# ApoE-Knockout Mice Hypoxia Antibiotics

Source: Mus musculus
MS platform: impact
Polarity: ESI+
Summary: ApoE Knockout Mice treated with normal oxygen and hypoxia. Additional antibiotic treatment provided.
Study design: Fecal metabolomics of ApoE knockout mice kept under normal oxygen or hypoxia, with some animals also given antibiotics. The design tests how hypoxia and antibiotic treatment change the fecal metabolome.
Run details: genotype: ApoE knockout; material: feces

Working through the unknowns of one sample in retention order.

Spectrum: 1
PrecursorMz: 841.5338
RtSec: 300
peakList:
  98.9836: 79  # H4O4P+
  109.1023: 81
  141.0707: 58
  155.0108: 999  # C3H8O5P+
  182.0795: 69
  184.0746: 97
  267.2684: 187  # C18H35O+
  341.1790: 58
  421.2695: 226  # C21H42O6P+
  422.2740: 113
  445.7576: 58
  465.2281: 193
  782.5671: 67
  783.5753: 67
Call: Best ion formula, uncertain: C42H83O12P2+. Another ion of the same compound would help confirm this.

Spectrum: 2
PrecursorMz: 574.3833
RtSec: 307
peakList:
  86.0966: 79  # C5H12N+
  104.1068: 221  # C5H14NO+
  127.1510: 64
  146.9814: 256  # C2H5NaO4P+
  184.0752: 113  # C12H10NO+
  249.9362: 65
  310.0162: 76
  369.2453: 70
  369.3352: 206  # C23H45O3+
  471.2827: 65  # C23H45NaO6P+
  515.3102: 999  # C25H49NaO7P+ (loss of C3H9N)
  516.3107: 367
  517.3146: 72
  574.3758: 185
Call: C28H58NNaO7P+; most likely C28H58NO7P as [M+Na]+. No structure assigned.

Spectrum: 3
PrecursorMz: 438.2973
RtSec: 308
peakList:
  97.1011: 137  # C7H13+
  98.9856: 214
  102.0936: 95
  109.1015: 114  # C8H13+
  123.1174: 174  # C9H15+
  137.1316: 92  # C10H17+
  155.0096: 999  # C3H8O5P+
  180.0251: 111
  207.2047: 92
  239.2298: 90
  283.2628: 444  # C18H35O2+
  300.2920: 132
  340.3210: 526  # C21H42NO2+ (loss of H3PO4)
  341.3252: 148
Call: C21H45NO6P+; most likely C21H44NO6P as [M+H]+. No structure assigned. This scan alone may not settle the call.
